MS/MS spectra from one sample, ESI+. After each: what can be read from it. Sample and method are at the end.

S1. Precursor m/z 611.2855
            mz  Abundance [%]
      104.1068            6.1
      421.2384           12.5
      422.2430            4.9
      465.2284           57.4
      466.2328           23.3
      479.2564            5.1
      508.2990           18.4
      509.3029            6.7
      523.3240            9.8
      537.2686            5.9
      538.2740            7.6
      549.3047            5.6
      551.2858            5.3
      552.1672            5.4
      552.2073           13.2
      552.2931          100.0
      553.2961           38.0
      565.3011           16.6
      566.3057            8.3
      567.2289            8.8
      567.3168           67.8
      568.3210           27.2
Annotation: Composition C35H39N4O6+; not identified further. This scan alone may not settle the call. Much of the strong signal is not assigned to this ion. Elutes at 1137 s.

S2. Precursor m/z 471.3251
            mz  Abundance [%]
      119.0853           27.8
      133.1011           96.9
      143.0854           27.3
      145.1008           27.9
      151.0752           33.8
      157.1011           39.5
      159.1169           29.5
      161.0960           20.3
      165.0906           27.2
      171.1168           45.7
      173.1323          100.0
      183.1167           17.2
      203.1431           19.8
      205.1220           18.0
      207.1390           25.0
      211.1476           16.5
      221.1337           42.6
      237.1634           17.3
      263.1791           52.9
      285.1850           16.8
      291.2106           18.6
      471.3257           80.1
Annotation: Tentative formulas, best first: C33H43O2+ (90% of fragment height). Assuming C33H43O2+: peaks explained: 291.2106 C22H27+, 285.1850 C19H25O2+, 263.1791 C20H23+, 237.1634 C18H21+, 211.1476 C16H19+, 205.1220 C13H17O2+, 203.1431 C14H19O+, 183.1167 C14H15+, 173.1323 C13H17+, 171.1168 C13H15+, 165.0906 C10H13O2+, 161.0960 C11H13O+, 159.1169 C12H15+, 157.1011 C12H13+, 151.0752 C9H11O2+, 145.1008 C11H13+, 143.0854 C11H11+, 133.1011 C10H13+, 119.0853 C9H11+. Elutes at 1160 s.

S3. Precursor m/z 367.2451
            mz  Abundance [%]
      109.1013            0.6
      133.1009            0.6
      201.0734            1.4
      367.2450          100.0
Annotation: Tentative composition C19H36NaO5+. (p = 0.54). Elutes at 1193 s.
Annotated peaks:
m/z 109.1013 C8H13+
m/z 133.1009 C10H13+
m/z 201.0734 C7H14NaO5+
m/z 367.2450 precursor
Chance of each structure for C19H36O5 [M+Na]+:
bempedoic acid, CC(C)(CCCCCC(O)CCCCCC(C)(C)C(=O)O)C(=O)O: 0.41
other: 0.59

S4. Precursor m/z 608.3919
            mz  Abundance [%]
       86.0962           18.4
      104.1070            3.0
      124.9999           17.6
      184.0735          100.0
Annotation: Tentatively the lipid PC 22:1;O (C30H58NO9P, [M+H]+). (p = 0.79). Elutes at 1138 s.
Annotated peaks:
m/z 86.0962 C5H12N+
m/z 124.9999 C2H6O4P+
m/z 184.0735 C5H15NO4P+

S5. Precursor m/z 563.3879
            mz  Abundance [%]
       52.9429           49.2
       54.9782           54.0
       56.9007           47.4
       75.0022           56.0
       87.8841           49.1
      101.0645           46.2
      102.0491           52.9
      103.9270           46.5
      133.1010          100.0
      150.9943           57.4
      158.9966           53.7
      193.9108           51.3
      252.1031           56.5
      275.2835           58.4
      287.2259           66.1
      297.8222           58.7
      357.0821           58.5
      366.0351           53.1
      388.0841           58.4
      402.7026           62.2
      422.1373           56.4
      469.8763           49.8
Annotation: Tentative composition C40H51O2+. This scan alone may not settle the call. Elutes at 1144 s.

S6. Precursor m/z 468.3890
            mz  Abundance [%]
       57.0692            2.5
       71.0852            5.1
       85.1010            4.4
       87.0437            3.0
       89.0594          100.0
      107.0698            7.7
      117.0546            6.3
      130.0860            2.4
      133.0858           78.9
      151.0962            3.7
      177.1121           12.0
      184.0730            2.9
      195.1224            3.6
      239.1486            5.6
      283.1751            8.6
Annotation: C24H54NO7+; most likely C24H50O7 as [M+NH4]+. No structure assigned. Likely class: Organooxygen compounds. (p = 0.82). Elutes at 1148 s.
Annotated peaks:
m/z 71.0852 C5H11+
m/z 85.1010 C6H13+
m/z 107.0698 C4H11O3+
m/z 117.0546 C5H9O3+
m/z 239.1486 C10H23O6+
m/z 283.1751 C12H27O7+
Chance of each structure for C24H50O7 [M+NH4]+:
Hexaethylene glycol monododecyl ether, CCCCCCCCCCCCOCCOCCOCCOCCOCCOCCO: 0.38
CCCCCCCCCCC(C)OCCOCCOCCOCCOCCOCCO (in silico): 0.05
other: 0.57

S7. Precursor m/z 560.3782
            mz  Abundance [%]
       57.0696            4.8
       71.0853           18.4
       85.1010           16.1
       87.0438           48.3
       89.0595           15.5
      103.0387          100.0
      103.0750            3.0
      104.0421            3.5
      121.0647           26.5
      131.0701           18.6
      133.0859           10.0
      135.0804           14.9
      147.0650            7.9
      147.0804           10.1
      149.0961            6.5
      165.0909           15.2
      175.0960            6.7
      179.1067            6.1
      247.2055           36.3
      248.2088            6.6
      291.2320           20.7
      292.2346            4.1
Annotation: [M+NH4]+ of C29H50O9; a weak lead is CCCCCCCCCc1ccc(OCCOCCOCCOCCOCCOCCOCC(=O)O)cc1 or something close to it. (p = 0.52). Elutes at 1166 s.
Annotated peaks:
m/z 57.0696 C4H9+
m/z 71.0853 C5H11+
m/z 85.1010 C6H13+
m/z 87.0438 C4H7O2+
m/z 89.0595 C4H9O2+
m/z 103.0387 C4H7O3+
m/z 121.0647 C8H9O+
m/z 131.0701 C6H11O3+
m/z 133.0859 C6H13O3+
m/z 135.0804 C9H11O+
m/z 147.0650 C6H11O4+
m/z 147.0804 C10H11O+
m/z 149.0961 C10H13O+
m/z 165.0909 C10H13O2+
m/z 175.0960 C8H15O4+
m/z 179.1067 C11H15O2+
m/z 247.2055 C17H27O+
m/z 291.2320 C19H31O2+
Chance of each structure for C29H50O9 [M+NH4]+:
CCCCCCCCCc1ccc(OCCOCCOCCOCCOCCOCCOCC(=O)O)cc1: 0.36
CCC(C)CCC(CC)c1ccc(OCCOCCOCCOCCOCCOCCOCC(=O)O)cc1: 0.08
other: 0.56

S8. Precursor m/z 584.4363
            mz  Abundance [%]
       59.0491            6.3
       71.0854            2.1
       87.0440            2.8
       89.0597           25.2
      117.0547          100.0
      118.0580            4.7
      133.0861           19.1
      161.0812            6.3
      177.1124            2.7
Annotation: [M+NH4]+ of C29H58O10; a weak lead is CCCCCCCCCCCCOCCOCCOCCOCCOCCOCCOCCOCC(=O)OC or something close to it. Likely class: Carboxylic acids and derivatives. (p = 0.62). Elutes at 1199 s.
Annotated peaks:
m/z 59.0491 C3H7O+
m/z 89.0597 C4H9O2+
m/z 117.0547 C5H9O3+
m/z 133.0861 C6H13O3+
m/z 161.0812 C7H13O4+
Chance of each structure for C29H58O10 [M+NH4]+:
CCCCCCCCCCCCOCCOCCOCCOCCOCCOCCOCCOCC(=O)OC: 0.62
other: 0.38

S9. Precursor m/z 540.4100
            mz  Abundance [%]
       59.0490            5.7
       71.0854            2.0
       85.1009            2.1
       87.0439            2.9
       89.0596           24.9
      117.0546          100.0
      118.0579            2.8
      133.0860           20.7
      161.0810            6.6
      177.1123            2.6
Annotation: [M+NH4]+ of C27H54O9; probably CCCCCCCCCCCCOCCOCCOCCOCCOCCOCCOCC(=O)OC or a near isomer. Likely class: Carboxylic acids and derivatives. (p = 0.76). Elutes at 1204 s.
Annotated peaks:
m/z 59.0490 C3H7O+
m/z 89.0596 C4H9O2+
m/z 117.0546 C5H9O3+
m/z 133.0860 C6H13O3+
m/z 161.0810 C7H13O4+
Chance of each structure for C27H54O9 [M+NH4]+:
CCCCCCCCCCCCOCCOCCOCCOCCOCCOCCOCC(=O)OC: 0.76
other: 0.24

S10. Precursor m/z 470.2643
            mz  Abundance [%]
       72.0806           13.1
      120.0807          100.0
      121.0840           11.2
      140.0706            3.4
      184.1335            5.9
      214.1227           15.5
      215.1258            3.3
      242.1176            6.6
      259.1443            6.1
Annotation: Tentative composition C26H36N3O5+. (p = 0.69). Elutes at 1142 s.
Annotated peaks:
m/z 72.0806 C4H10N+
m/z 120.0807 C8H10N+
m/z 184.1335 C10H18NO2+
m/z 214.1227 C14H16NO+
m/z 242.1176 C15H16NO2+
m/z 259.1443 C15H19N2O2+

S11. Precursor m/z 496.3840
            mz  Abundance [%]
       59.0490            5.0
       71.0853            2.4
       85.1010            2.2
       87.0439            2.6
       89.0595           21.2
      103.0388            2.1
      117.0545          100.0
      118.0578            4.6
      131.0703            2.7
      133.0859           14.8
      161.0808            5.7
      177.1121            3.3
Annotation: [M+NH4]+ of C25H50O8; probably CCCCCCCCCCCCOCCOCCOCCOCCOCCOCC(=O)OC or a near isomer. Likely class: Carboxylic acids and derivatives. (p = 0.73). Elutes at 1206 s.
Annotated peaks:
m/z 59.0490 C3H7O+
m/z 89.0595 C4H9O2+
m/z 117.0545 C5H9O3+
m/z 133.0859 C6H13O3+
m/z 161.0808 C7H13O4+
Chance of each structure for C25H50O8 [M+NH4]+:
CCCCCCCCCCCCOCCOCCOCCOCCOCCOCC(=O)OC: 0.73
other: 0.27

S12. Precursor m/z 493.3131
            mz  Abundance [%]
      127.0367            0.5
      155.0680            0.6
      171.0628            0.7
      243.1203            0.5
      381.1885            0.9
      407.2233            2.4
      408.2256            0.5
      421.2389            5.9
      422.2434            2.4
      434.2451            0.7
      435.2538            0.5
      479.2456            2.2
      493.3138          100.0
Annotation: Composition C26H46NaO7+; not identified further. This scan alone may not settle the call. Elutes at 1127 s.

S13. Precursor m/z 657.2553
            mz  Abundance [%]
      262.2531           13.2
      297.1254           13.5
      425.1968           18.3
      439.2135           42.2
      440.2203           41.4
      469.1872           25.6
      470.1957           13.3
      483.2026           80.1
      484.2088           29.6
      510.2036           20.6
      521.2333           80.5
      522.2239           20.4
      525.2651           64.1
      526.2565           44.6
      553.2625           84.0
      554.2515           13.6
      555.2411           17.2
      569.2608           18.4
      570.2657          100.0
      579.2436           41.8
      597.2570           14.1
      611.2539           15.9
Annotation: C35H37N4O9+; most likely C35H36N4O9 as [M+H]+. No structure assigned. Likely class: Tetrapyrroles and derivatives. This scan alone may not settle the call. (p = 0.89). Elutes at 1179 s.
Annotated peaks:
m/z 297.1254 C20H15N3+•
m/z 469.1872 C27H25N4O4+
m/z 470.1957 C29H28NO5+
m/z 483.2026 C28H27N4O4+
m/z 522.2239 C28H32N3O7+
m/z 526.2565 C31H34N4O4+•
m/z 554.2515 C32H34N4O5+•

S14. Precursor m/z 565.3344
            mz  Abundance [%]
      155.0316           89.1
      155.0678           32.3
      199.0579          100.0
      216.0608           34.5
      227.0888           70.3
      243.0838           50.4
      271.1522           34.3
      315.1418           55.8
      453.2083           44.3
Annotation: C29H50NaO9+; most likely C29H50O9 as [M+Na]+. No structure assigned. This scan alone may not settle the call. (p = 0.86). Elutes at 1180 s.
Annotated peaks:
m/z 155.0316 C5H8NaO4+
m/z 155.0678 C6H12NaO3+
m/z 199.0579 C7H12NaO5+
m/z 227.0888 C9H16NaO5+
m/z 243.0838 C9H16NaO6+
m/z 271.1522 C12H24NaO5+
m/z 315.1418 C13H24NaO7+
m/z 453.2083 C21H34NaO9+

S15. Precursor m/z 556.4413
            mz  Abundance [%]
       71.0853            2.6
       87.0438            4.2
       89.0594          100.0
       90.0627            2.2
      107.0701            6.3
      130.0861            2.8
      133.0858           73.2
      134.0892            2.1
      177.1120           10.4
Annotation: [M+NH4]+ of C28H58O9; probably Octaethylene glycol monododecyl ether, CCCCCCCCCCCCOCCOCCOCCOCCOCCOCCOCCOCCO or a near isomer. Likely class: Organooxygen compounds. (p = 0.71). Elutes at 1146 s.
Annotated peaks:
m/z 87.0438 C4H7O2+
m/z 89.0594 C4H9O2+
m/z 107.0701 C4H11O3+
m/z 133.0858 C6H13O3+
m/z 177.1120 C8H17O4+
Chance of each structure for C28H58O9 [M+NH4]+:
Octaethylene glycol monododecyl ether, CCCCCCCCCCCCOCCOCCOCCOCCOCCOCCOCCOCCO: 0.71
other: 0.29

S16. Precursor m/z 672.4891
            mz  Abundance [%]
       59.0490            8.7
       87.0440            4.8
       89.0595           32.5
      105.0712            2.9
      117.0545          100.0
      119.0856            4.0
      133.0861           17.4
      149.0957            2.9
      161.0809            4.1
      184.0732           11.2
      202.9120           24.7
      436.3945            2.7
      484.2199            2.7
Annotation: [M+NH4]+ of C33H66O12; a weak lead is CCCCCCCCCCCCOCCOCCOCCOCCOCCOCCOCCOCCOCCOCC(=O)OC or something close to it. Likely class: Carboxylic acids and derivatives. (p = 0.67). Elutes at 1197 s.
Annotated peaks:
m/z 59.0490 C3H7O+
m/z 87.0440 C4H7O2+
m/z 89.0595 C4H9O2+
m/z 117.0545 C5H9O3+
m/z 133.0861 C6H13O3+
m/z 161.0809 C7H13O4+
m/z 184.0732 C9H12O4+•
Chance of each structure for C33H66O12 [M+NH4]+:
CCCCCCCCCCCCOCCOCCOCCOCCOCCOCCOCCOCCOCCOCC(=O)OC: 0.67
other: 0.33

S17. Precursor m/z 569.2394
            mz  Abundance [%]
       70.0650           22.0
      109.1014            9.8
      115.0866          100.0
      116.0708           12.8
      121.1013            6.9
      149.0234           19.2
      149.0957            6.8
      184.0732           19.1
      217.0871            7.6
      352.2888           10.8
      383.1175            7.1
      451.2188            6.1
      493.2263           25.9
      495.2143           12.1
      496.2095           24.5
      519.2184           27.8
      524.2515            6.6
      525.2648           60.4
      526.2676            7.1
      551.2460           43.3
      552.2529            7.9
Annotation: C32H33N4O6+; most likely C32H32N4O6 as [M+H]+. No structure assigned. Likely class: Tetrapyrroles and derivatives. This scan alone may not settle the call. (p = 0.86). Elutes at 1181 s.
Annotated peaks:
m/z 70.0650 C4H8N+
m/z 109.1014 C8H13+
m/z 115.0866 C5H11N2O+
m/z 116.0708 C5H10NO2+
m/z 121.1013 C9H13+
m/z 149.0234 C8H5O3+
m/z 149.0957 C10H13O+
m/z 495.2143 C30H29N3O4+•
m/z 496.2095 C29H28N4O4+•

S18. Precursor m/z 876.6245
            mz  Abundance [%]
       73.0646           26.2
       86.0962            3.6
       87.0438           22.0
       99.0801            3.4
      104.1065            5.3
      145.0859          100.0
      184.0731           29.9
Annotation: Fragments with one fitting formula: 145.0859 C7H13O3+, 104.1065 C5H14NO+, 87.0438 C4H7O2+, 73.0646 C4H9O+. Elutes at 1193 s.

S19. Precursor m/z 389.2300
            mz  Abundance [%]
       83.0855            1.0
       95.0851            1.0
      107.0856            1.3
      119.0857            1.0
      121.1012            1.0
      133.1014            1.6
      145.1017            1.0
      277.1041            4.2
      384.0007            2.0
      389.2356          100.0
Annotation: Fragments with one fitting formula: 133.1014 C10H13+, 121.1012 C9H13+, 119.0857 C9H11+, 107.0856 C8H11+, 95.0851 C7H11+, 83.0855 C6H11+. Elutes at 1196 s.

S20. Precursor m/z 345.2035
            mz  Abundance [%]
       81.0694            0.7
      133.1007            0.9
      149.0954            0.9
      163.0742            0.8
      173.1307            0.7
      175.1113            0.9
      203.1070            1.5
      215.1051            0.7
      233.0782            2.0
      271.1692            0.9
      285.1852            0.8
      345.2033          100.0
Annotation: Tentative composition C19H30NaO4+. (p = 0.85). Elutes at 1199 s.
Annotated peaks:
m/z 81.0694 C6H9+
m/z 133.1007 C10H13+
m/z 149.0954 C10H13O+
m/z 163.0742 C10H11O2+
m/z 175.1113 C12H15O+
m/z 203.1070 C13H15O2+
m/z 233.0782 C11H14NaO4+
m/z 271.1692 C18H23O2+
m/z 285.1852 C19H25O2+
m/z 345.2033 precursor

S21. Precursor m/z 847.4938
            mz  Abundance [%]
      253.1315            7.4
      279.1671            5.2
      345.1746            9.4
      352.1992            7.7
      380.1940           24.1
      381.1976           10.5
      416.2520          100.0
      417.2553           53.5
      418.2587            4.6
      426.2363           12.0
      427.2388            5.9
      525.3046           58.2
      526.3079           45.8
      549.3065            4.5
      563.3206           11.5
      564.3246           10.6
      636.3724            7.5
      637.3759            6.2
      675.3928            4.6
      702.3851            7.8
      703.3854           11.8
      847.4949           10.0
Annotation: C44H68N6NaO9+; most likely C44H68N6O9 as [M+Na]+. No structure assigned. (p = 0.81). Elutes at 1179 s.
Annotated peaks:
m/z 253.1315 C14H18N2NaO+
m/z 279.1671 C13H24N2NaO3+
m/z 345.1746 C12H26N4NaO6+
m/z 352.1992 C19H27N3NaO2+
m/z 380.1940 C20H27N3NaO3+
m/z 416.2520 C21H35N3NaO4+
m/z 426.2363 C22H33N3NaO4+
m/z 564.3246 C27H47N3NaO8+
m/z 636.3724 C33H51N5NaO6+
m/z 675.3928 C33H56N4NaO9+
m/z 847.4949 precursor

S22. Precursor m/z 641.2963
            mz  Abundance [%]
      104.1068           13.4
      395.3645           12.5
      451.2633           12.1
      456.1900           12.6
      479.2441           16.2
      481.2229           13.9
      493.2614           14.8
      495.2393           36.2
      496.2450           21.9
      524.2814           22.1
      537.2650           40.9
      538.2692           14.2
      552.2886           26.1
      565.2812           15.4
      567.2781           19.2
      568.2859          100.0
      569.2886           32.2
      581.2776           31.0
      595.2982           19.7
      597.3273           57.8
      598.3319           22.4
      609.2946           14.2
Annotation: Composition C36H41N4O7+; not identified further. This scan alone may not settle the call. Elutes at 1137 s.

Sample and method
Source given for the study: environmental samples
MS platform: Q Exactive
Preparation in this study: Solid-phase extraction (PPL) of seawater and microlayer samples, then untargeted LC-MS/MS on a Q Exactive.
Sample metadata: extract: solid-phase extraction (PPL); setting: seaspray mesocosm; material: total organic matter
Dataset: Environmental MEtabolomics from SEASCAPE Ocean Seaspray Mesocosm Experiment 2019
